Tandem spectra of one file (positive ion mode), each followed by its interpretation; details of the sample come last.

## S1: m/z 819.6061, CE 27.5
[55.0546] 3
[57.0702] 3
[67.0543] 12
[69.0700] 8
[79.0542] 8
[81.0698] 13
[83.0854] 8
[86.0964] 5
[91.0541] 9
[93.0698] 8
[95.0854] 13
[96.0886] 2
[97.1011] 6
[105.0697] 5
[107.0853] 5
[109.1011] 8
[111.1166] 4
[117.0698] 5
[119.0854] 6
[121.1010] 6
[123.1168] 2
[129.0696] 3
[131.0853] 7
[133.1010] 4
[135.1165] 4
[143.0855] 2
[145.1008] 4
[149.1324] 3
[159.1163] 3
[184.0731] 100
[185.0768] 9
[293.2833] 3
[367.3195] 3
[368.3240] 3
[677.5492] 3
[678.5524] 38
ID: Ion formula probably C48H85NO7P+. What was isolated is the M+1 isotope of that ion. The spectrum may be mixed. Retention time: 18.6 min.

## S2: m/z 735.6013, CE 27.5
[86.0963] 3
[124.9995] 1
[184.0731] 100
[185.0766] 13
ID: Tentatively the lipid SM 35:0;O3 (C40H83N2O7P, [M+H]+). The spectrum may be mixed. Retention time: 18.6 min.

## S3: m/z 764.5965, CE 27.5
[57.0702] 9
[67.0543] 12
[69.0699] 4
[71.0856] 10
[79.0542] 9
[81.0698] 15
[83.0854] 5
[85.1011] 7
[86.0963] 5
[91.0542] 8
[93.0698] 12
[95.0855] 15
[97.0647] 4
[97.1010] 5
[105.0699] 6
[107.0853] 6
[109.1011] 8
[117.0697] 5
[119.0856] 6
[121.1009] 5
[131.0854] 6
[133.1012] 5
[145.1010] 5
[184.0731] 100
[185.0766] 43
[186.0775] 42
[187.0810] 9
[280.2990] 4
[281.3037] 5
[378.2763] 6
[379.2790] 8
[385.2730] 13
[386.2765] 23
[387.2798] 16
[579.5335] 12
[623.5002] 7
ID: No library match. No confident formula. Low-mass fragments fit 131.0854 C10H11+, 121.1009 C9H13+, 119.0856 C9H11+, 109.1011 C8H13+, 107.0853 C8H11+, 105.0699 C8H9+, 95.0855 C7H11+, 93.0698 C7H9+, 91.0542 C7H7+, 85.1011 C6H13+, 81.0698 C6H9+, 79.0542 C6H7+, 71.0856 C5H11+, 67.0543 C5H7+, 57.0702 C4H9+. Retention time: 18.6 min.

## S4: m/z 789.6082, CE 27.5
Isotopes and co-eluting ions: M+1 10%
[57.0702] 1
[60.0810] 1
[71.0856] 1
[81.0698] 2
[83.0855] 1
[85.1012] 1
[86.0963] 4 C5H12N+
[87.0996] 1
[95.0854] 2
[97.1009] 1
[109.1012] 1
[124.9997] 1
[184.0731] 100
[185.0766] 31
[186.0775] 22
[187.0807] 2
[265.2523] 1
[605.5491] 10 C39H73O4+
ID: Ion formula probably C43H86N2O8P+. Another ion of the same compound would help confirm this. Retention time: 18.6 min.

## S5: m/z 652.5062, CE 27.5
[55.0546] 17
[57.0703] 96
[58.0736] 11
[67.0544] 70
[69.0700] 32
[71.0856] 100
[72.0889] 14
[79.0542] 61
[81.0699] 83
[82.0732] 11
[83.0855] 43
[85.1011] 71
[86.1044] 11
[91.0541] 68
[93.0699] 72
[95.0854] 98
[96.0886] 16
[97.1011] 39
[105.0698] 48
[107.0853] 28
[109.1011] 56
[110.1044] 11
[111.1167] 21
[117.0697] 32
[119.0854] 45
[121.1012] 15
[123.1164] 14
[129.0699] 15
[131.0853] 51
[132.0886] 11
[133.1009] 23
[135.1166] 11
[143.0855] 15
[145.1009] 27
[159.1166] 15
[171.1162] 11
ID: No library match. Tentative formulas, best first: C45H66NO2+ 0.25. Low-mass fragments fit 171.1162 C13H15+, 159.1166 C12H15+, 145.1009 C11H13+, 143.0855 C11H11+, 135.1166 C10H15+, 133.1009 C10H13+, 131.0853 C10H11+, 129.0699 C10H9+, 123.1164 C9H15+, 121.1012 C9H13+, 119.0854 C9H11+, 117.0697 C9H9+, 111.1167 C8H15+, 109.1011 C8H13+, 107.0853 C8H11+, 105.0698 C8H9+, 97.1011 C7H13+, 95.0854 C7H11+, 93.0699 C7H9+, 91.0541 C7H7+, 85.1011 C6H13+, 83.0855 C6H11+, 81.0699 C6H9+, 79.0542 C6H7+, 71.0856 C5H11+, 69.0700 C5H9+, 67.0544 C5H7+, 57.0703 C4H9+, 55.0546 C4H7+. The spectrum may be mixed. Retention time: 18.6 min.

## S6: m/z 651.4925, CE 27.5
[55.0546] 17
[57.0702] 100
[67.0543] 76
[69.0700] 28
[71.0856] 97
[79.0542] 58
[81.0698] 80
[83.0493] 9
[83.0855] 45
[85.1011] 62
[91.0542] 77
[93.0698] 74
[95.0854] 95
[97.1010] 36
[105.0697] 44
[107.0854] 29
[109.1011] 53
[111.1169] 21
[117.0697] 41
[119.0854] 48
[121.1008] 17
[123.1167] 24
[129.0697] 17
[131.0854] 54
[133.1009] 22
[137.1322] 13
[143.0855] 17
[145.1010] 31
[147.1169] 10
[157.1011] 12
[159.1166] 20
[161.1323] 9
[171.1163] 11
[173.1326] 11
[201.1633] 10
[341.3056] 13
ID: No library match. No confident formula. Low-mass fragments fit 173.1326 C13H17+, 171.1163 C13H15+, 161.1323 C12H17+, 159.1166 C12H15+, 157.1011 C12H13+, 147.1169 C11H15+, 145.1010 C11H13+, 143.0855 C11H11+, 137.1322 C10H17+, 133.1009 C10H13+, 131.0854 C10H11+, 129.0697 C10H9+, 123.1167 C9H15+, 121.1008 C9H13+, 119.0854 C9H11+, 117.0697 C9H9+, 111.1169 C8H15+, 109.1011 C8H13+, 107.0854 C8H11+, 105.0697 C8H9+, 97.1010 C7H13+, 95.0854 C7H11+, 93.0698 C7H9+, 91.0542 C7H7+, 85.1011 C6H13+, 83.0855 C6H11+, 83.0493 C5H7O+, 81.0698 C6H9+, 79.0542 C6H7+, 71.0856 C5H11+, 69.0700 C5H9+, 67.0543 C5H7+, 57.0702 C4H9+, 55.0546 C4H7+. The spectrum may be mixed. Retention time: 18.6 min.

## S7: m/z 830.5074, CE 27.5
[71.0857] 2
[85.9720] 1
[86.0962] 2
[97.0734] 1
[118.0327] 1
[136.9398] 8
[161.9710] 6 C2H6KNO3P+
[179.9820] 48 C2H8KNO4P+
[184.0731] 100
[235.2539] 1
[267.2690] 1
[367.1936] 71
[477.2277] 2
[503.1821] 3
[651.5355] 2
[787.4571] 2
ID: Likely the lipid PE 40:6 (C45H78NO8P, [M+K]+). Another ion of the same compound would help confirm this. Retention time: 18.6 min.

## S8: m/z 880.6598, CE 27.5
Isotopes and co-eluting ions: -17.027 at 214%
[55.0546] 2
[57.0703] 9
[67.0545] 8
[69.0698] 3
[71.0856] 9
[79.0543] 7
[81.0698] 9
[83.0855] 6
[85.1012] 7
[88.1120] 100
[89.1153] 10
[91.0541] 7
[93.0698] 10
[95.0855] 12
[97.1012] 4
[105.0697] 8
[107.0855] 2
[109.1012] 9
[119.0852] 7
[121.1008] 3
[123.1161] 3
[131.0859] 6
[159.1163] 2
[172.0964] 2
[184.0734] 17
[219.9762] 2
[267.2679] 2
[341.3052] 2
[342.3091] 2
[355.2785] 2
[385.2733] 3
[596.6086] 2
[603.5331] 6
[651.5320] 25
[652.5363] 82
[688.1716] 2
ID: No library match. No confident formula. Low-mass fragments fit 131.0859 C10H11+, 119.0852 C9H11+, 109.1012 C8H13+, 105.0697 C8H9+, 95.0855 C7H11+, 93.0698 C7H9+, 91.0541 C7H7+, 88.1120 C5H14N+, 85.1012 C6H13+, 83.0855 C6H11+, 81.0698 C6H9+, 79.0543 C6H7+, 71.0856 C5H11+, 67.0545 C5H7+, 57.0703 C4H9+. Retention time: 18.6 min.

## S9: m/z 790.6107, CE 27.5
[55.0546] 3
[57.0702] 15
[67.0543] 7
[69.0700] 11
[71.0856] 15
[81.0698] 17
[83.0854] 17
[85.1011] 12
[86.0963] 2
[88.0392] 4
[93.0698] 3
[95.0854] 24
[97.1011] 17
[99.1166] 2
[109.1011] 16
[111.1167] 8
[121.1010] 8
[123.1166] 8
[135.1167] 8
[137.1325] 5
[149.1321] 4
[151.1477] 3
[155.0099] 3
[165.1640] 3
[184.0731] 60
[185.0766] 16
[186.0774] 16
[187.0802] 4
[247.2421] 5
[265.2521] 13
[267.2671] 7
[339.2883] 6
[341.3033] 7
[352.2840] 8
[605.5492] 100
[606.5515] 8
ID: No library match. No confident formula. Low-mass fragments fit 137.1325 C10H17+, 135.1167 C10H15+, 123.1166 C9H15+, 121.1010 C9H13+, 111.1167 C8H15+, 109.1011 C8H13+, 97.1011 C7H13+, 95.0854 C7H11+, 85.1011 C6H13+, 83.0854 C6H11+, 81.0698 C6H9+, 71.0856 C5H11+, 69.0700 C5H9+, 67.0543 C5H7+, 57.0702 C4H9+. The spectrum may be mixed. Retention time: 18.6 min.

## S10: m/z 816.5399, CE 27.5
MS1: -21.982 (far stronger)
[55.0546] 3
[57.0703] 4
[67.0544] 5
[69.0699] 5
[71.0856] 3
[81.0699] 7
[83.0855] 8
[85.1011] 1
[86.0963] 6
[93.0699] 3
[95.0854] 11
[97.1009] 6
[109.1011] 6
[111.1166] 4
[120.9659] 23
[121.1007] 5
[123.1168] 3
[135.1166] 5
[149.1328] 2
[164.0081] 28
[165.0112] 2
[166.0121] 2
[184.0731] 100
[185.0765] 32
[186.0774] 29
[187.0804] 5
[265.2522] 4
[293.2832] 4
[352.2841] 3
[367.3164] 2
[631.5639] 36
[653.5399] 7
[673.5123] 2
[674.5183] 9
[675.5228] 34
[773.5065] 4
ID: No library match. No confident formula. Precursor loses C2H8NO4P to 675.5228. Low-mass fragments fit 135.1166 C10H15+, 121.1007 C9H13+, 109.1011 C8H13+, 97.1009 C7H13+, 95.0854 C7H11+, 86.0963 C5H12N+, 83.0855 C6H11+, 81.0699 C6H9+, 69.0699 C5H9+. Retention time: 18.6 min.

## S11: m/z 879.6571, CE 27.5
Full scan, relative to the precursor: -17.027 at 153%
[57.0703] 8 C4H9+
[67.0545] 6 C5H7+
[69.0699] 2
[71.0855] 9 C5H11+
[79.0542] 7 C6H7+
[81.0699] 13 C6H9+
[83.0856] 5 C6H11+
[85.1011] 6 C6H13+
[88.1120] 100 C5H14N+
[91.0542] 10 C7H7+
[93.0695] 7 C7H9+
[95.0855] 11 C7H11+
[97.1011] 6 C7H13+
[102.1276] 6 C6H16N+
[105.0698] 5 C8H9+
[107.0854] 2
[109.1012] 8 C8H13+
[111.1164] 1
[117.0696] 6 C9H9+
[119.0854] 7 C9H11+
[121.1008] 2
[123.1168] 2
[129.0699] 4 C10H9+
[131.0854] 6 C10H11+
[133.1006] 5 C10H13+
[145.1010] 1
[161.1330] 1
[173.1317] 2
[184.0730] 4
[267.2670] 2
[341.3044] 6 C21H41O3+
[354.2779] 2
[385.2705] 2
[651.5330] 98
[651.6429] 2
[652.5383] 4
ID: Tentatively the lipid PC 42:6 (C50H88NO8P, [M+NH4]+). Another ion of the same compound would help confirm this. Retention time: 18.6 min.

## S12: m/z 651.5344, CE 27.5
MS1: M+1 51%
[55.0545] 18 C4H7+
[57.0702] 95 C4H9+
[67.0544] 66 C5H7+
[69.0700] 28 C5H9+
[71.0856] 95 C5H11+
[79.0543] 60 C6H7+
[81.0699] 87 C6H9+
[83.0854] 35 C6H11+
[85.1011] 69 C6H13+
[91.0541] 75 C7H7+
[93.0698] 76 C7H9+
[95.0854] 100 C7H11+
[97.1009] 30 C7H13+
[99.1169] 7 C7H15+
[105.0696] 46 C8H9+
[107.0854] 32 C8H11+
[109.1012] 63 C8H13+
[111.1166] 14 C8H15+
[117.0697] 42 C9H9+
[119.0855] 44 C9H11+
[121.1010] 18 C9H13+
[123.1168] 22 C9H15+
[129.0697] 15 C10H9+
[131.0854] 45 C10H11+
[133.1015] 20 C10H13+
[137.1320] 7 C10H17+
[143.0856] 23 C11H11+
[145.1009] 27 C11H13+
[147.1164] 14 C11H15+
[157.1012] 12 C12H13+
[159.1166] 16 C12H15+
[171.1164] 6 C13H15+
[173.1317] 6 C13H17+
[201.1640] 7 C15H21+
[341.3027] 6
[651.5356] 49 C43H71O4+ (precursor)
ID: Ion formula probably C43H71O4+. Retention time: 18.6 min.

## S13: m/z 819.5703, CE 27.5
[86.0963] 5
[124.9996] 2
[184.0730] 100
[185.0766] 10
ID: Ion formula probably C47H81NO8P+. The spectrum may be mixed. Retention time: 18.7 min.

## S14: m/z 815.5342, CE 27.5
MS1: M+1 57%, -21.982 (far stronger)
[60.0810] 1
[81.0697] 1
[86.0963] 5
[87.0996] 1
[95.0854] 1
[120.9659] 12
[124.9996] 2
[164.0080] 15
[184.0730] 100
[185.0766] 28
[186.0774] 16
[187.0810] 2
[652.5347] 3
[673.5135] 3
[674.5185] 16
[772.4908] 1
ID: Ion formula probably C45H78NNaO8P+. What was isolated is the M+1 isotope of that ion. Retention time: 18.7 min.

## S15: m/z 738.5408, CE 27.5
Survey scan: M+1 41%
[55.0545] 9 C4H7+
[57.0702] 12 C4H9+
[67.0544] 33 C5H7+
[69.0699] 19 C5H9+
[79.0542] 23 C6H7+
[81.0698] 37 C6H9+
[83.0854] 17 C6H11+
[91.0541] 28 C7H7+
[93.0698] 35 C7H9+
[95.0854] 35 C7H11+
[97.0646] 16 C6H9O+
[97.1011] 9 C7H13+
[105.0697] 24 C8H9+
[107.0853] 22 C8H11+
[109.1010] 22 C8H13+
[117.0698] 17 C9H9+
[119.0853] 33 C9H11+
[121.1010] 31 C9H13+
[123.1163] 10 C9H15+
[129.0542] 20 C6H9O3+
[131.0855] 19 C10H11+
[133.1009] 24 C10H13+
[135.1167] 13 C10H15+
[145.1011] 11 C11H13+
[147.1163] 13 C11H15+
[157.1012] 12 C12H13+
[171.1161] 13 C13H15+
[184.0729] 40
[185.0766] 15
[186.0773] 13
[203.1791] 35 C15H23+
[269.2265] 13 C20H29+
[280.2993] 33 C19H38N+
[293.2837] 16 C20H37O+
[361.2729] 100 C23H37O3+
[378.2761] 59 C19H41NO4P+
ID: Ion formula probably C42H77NO7P+. Likely class: Glycerophospholipids. Retention time: 18.7 min.

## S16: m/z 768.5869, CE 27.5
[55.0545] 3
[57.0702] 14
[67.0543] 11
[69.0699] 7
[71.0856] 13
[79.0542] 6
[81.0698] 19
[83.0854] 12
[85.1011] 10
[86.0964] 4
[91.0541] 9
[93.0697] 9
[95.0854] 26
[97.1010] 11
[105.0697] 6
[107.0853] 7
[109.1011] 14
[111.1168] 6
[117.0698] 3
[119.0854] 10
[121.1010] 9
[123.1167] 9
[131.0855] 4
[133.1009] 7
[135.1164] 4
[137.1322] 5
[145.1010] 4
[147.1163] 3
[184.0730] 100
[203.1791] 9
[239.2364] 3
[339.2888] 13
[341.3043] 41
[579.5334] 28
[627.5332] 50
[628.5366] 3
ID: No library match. No confident formula. Low-mass fragments fit 133.1009 C10H13+, 123.1167 C9H15+, 121.1010 C9H13+, 119.0854 C9H11+, 111.1168 C8H15+, 109.1011 C8H13+, 107.0853 C8H11+, 105.0697 C8H9+, 97.1010 C7H13+, 95.0854 C7H11+, 93.0697 C7H9+, 91.0541 C7H7+, 85.1011 C6H13+, 83.0854 C6H11+, 81.0698 C6H9+, 79.0542 C6H7+, 71.0856 C5H11+, 69.0699 C5H9+, 67.0543 C5H7+, 57.0702 C4H9+. The spectrum may be mixed. Retention time: 18.7 min.

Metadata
MS platform: Thermo Q Exactive Orbitrap
Study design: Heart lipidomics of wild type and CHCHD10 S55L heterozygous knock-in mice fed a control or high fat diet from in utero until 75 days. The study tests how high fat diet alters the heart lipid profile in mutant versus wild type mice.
Method: positive mode
Run type: pooled QC
Sample metadata: treatment: Control Diet; material: Heart; genotype: WT
Dataset: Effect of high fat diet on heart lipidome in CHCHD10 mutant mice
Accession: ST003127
